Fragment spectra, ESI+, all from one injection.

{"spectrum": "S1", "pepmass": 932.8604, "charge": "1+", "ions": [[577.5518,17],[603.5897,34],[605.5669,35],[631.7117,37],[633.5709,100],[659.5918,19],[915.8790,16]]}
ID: Ion formula C59H114NO6+; adduct and structure open. tR 28.9 min.

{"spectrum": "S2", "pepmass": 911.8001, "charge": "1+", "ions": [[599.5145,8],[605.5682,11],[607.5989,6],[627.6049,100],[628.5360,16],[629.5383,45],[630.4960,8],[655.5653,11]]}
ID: C57H108NaO6+; most likely C57H108O6 as [M+Na]+. No structure assigned. Class: Glycerolipids. This scan alone may not settle the call. tR 29.0 min.
Peaks:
  607.5989 C40H79O3+

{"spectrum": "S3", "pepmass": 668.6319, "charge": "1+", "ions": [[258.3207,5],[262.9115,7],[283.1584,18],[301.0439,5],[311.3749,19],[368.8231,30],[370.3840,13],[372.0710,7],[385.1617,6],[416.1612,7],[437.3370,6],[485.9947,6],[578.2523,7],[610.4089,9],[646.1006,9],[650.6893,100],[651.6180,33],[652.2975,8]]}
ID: Ion formula probably C45H82NO2+. This scan alone may not settle the call. tR 29.0 min.

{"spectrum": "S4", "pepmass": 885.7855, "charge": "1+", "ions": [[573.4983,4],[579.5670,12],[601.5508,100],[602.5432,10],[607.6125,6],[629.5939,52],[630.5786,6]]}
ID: C55H106NaO6+; most likely C55H106O6 as [M+Na]+. No structure assigned. This scan alone may not settle the call. tR 29.1 min.
Peaks:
  601.5508 C38H74NaO3+

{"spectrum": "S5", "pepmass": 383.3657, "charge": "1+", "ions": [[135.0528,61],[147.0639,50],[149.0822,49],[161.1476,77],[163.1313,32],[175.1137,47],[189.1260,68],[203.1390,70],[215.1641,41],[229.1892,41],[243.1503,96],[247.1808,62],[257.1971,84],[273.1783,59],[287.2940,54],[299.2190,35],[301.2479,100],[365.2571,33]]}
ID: Ion formula C28H47+; adduct and structure open. This scan alone may not settle the call. Much of the strong signal is not assigned to this ion. tR 29.1 min.

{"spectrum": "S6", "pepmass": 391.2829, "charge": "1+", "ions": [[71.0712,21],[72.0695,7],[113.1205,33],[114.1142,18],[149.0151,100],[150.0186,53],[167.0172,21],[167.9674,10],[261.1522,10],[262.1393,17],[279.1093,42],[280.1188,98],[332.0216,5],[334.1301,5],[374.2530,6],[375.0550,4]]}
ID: Ion formula probably C24H39O4+. This scan alone may not settle the call. Much of the strong signal is not assigned to this ion. tR 29.2 min.

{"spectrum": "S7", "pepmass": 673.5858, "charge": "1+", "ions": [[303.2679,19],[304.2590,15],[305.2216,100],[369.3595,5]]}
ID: Ion formula probably C45H78NaO2+. This ion alone may not settle the call. tR 29.2 min.

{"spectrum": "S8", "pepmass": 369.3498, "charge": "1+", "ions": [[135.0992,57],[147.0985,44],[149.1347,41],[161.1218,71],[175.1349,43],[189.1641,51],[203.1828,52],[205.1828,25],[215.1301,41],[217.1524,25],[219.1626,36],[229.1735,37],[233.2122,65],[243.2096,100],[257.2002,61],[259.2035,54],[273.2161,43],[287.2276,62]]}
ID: Ion formula probably C27H45+. Much of the strong signal is not assigned to this ion. tR 29.5 min.

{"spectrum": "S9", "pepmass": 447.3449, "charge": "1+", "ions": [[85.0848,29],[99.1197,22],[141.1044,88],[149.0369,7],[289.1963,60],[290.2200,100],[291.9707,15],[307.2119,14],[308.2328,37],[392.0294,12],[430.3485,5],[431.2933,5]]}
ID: Ion formula probably C28H47O4+. This scan alone may not settle the call. Much of the strong signal is not assigned to this ion. tR 29.7 min.

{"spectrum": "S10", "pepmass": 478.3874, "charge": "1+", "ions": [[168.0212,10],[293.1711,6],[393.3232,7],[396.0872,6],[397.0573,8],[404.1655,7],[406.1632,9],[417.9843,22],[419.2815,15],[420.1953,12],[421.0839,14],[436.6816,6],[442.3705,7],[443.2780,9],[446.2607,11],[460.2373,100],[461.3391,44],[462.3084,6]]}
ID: Ion formula probably C29H52NO4+. This scan alone may not settle the call. Much of the strong signal is not assigned to this ion. tR 29.8 min.

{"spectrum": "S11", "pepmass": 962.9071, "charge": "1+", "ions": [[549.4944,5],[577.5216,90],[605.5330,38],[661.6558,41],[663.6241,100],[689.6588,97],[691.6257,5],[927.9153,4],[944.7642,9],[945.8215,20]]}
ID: C61H120NO6+; most likely C61H116O6 as [M+NH4]+. No structure assigned. tR 29.9 min.

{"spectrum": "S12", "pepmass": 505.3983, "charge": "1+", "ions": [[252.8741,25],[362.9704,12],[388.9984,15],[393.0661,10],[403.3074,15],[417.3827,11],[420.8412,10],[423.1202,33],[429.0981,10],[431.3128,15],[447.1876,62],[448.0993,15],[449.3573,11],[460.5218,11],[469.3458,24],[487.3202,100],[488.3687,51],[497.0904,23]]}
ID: Ion formula probably C30H53N2O4+. This scan alone may not settle the call. tR 30.2 min.

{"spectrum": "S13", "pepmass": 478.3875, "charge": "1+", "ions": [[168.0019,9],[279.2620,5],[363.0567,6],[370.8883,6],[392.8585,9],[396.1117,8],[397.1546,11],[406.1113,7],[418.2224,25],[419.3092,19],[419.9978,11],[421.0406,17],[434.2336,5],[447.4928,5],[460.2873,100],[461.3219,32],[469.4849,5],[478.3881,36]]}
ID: Ion formula probably C29H52NO4+. This scan alone may not settle the call. Much of the strong signal is not assigned to this ion. tR 30.3 min.

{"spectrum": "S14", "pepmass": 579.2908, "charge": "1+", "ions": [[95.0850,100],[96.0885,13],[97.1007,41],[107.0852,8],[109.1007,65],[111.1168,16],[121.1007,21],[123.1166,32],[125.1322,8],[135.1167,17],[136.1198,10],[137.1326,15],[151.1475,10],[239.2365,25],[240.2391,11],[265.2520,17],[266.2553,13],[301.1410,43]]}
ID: Ion formula probably C32H44NaO8+. This ion alone may not settle the call. tR 30.4 min.
Peaks:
  301.1410 C16H22NaO4+
  265.2520 C18H33O+
  239.2365 C16H31O+
  151.1475 C11H19+
  137.1326 C10H17+
  135.1167 C10H15+
  125.1322 C9H17+
  123.1166 C9H15+
  121.1007 C9H13+
  111.1168 C8H15+
  109.1007 C8H13+
  107.0852 C8H11+
  97.1007 C7H13+
  95.0850 C7H11+

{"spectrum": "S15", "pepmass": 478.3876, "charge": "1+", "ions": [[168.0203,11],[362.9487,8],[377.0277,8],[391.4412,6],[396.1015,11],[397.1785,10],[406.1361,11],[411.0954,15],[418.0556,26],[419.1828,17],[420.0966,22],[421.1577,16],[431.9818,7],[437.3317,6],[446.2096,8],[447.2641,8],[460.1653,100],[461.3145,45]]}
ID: Ion formula probably C29H52NO4+. This scan alone may not settle the call. Much of the strong signal is not assigned to this ion. tR 30.7 min.

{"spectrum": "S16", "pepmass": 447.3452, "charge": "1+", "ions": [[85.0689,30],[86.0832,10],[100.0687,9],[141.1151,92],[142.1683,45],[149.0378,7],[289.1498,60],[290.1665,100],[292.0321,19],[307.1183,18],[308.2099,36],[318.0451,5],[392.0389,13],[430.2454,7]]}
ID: Ion formula probably C28H47O4+. This scan alone may not settle the call. Much of the strong signal is not assigned to this ion. tR 30.8 min.

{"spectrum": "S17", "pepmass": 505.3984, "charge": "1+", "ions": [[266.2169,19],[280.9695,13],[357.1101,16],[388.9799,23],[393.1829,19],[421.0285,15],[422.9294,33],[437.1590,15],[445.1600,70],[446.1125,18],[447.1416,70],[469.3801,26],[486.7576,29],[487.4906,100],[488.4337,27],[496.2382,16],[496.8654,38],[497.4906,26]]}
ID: Ion formula probably C30H53N2O4+. This scan alone may not settle the call. tR 31.1 min.

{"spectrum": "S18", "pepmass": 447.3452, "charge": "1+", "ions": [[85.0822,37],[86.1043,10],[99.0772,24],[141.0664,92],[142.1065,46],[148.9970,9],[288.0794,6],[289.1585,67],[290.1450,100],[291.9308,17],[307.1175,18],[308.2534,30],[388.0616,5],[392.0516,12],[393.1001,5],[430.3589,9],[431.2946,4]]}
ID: Ion formula probably C28H47O4+. This scan alone may not settle the call. Much of the strong signal is not assigned to this ion. tR 31.2 min.

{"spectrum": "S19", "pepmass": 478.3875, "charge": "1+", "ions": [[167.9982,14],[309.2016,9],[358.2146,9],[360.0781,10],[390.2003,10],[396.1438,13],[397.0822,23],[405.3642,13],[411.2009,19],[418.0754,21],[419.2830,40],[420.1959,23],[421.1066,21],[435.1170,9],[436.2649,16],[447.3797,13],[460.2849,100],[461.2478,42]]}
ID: Ion formula probably C29H52NO4+. Much of the strong signal is not assigned to this ion. tR 31.3 min.

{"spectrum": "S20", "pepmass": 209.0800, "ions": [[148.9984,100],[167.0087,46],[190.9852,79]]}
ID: Ion formula C11H13O4+; adduct and structure open. This scan alone may not settle the call. Much of the strong signal is not assigned to this ion. tR 31.5 min.

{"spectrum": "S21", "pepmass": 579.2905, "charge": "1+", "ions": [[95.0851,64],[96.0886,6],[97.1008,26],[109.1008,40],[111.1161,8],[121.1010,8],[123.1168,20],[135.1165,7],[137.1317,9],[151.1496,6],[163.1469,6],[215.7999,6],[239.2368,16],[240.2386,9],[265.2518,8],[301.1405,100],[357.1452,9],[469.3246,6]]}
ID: Ion formula probably C32H44NaO8+. tR 31.7 min.
Peaks:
  357.1452 C22H22NaO3+
  301.1405 C16H22NaO4+
  265.2518 C18H33O+
  239.2368 C16H31O+
  163.1469 C12H19+
  137.1317 C10H17+
  135.1165 C10H15+
  123.1168 C9H15+
  121.1010 C9H13+
  111.1161 C8H15+
  109.1008 C8H13+
  97.1008 C7H13+
  95.0851 C7H11+

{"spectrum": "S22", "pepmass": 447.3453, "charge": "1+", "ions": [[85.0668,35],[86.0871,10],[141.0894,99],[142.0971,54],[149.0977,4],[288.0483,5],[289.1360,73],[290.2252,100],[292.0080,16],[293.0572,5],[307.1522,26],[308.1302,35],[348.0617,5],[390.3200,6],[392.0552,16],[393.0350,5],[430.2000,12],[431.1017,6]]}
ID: Ion formula C28H47O4+; adduct and structure open. This scan alone may not settle the call. Much of the strong signal is not assigned to this ion. tR 31.8 min.

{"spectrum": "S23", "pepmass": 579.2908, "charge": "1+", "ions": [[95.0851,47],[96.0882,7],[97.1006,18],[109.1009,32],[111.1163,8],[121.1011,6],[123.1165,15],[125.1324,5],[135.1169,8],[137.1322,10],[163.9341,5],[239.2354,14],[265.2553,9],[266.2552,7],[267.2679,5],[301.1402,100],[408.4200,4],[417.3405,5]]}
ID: Ion formula probably C32H44NaO8+. tR 32.0 min.
Peaks:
  301.1402 C16H22NaO4+
  267.2679 C18H35O+
  239.2354 C16H31O+
  137.1322 C10H17+
  135.1169 C10H15+
  125.1324 C9H17+
  123.1165 C9H15+
  121.1011 C9H13+
  111.1163 C8H15+
  109.1009 C8H13+
  97.1006 C7H13+
  95.0851 C7H11+

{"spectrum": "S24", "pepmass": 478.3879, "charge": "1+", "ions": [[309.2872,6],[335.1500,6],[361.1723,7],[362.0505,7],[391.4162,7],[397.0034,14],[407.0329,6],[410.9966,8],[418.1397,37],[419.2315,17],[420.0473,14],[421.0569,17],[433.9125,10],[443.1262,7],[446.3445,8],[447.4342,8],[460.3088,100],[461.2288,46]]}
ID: Ion formula probably C29H52NO4+. Much of the strong signal is not assigned to this ion. tR 32.1 min.

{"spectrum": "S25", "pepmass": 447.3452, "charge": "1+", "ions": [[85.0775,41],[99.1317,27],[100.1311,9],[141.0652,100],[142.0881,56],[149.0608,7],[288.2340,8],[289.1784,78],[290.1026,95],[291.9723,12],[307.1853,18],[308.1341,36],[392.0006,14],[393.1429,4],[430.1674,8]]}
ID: Ion formula probably C28H47O4+. Much of the strong signal is not assigned to this ion. tR 32.3 min.

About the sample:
Organism or sample type: Homo sapiens
Acquired on: LTQ Velos ETD
Study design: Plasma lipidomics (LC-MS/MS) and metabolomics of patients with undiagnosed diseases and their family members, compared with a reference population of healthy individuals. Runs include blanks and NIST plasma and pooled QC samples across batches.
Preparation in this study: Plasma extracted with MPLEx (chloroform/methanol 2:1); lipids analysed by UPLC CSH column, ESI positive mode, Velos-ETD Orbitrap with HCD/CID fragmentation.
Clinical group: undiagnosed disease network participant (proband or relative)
Material: blood plasma
Method: LC-MS/MS lipidomics, positive mode
Project: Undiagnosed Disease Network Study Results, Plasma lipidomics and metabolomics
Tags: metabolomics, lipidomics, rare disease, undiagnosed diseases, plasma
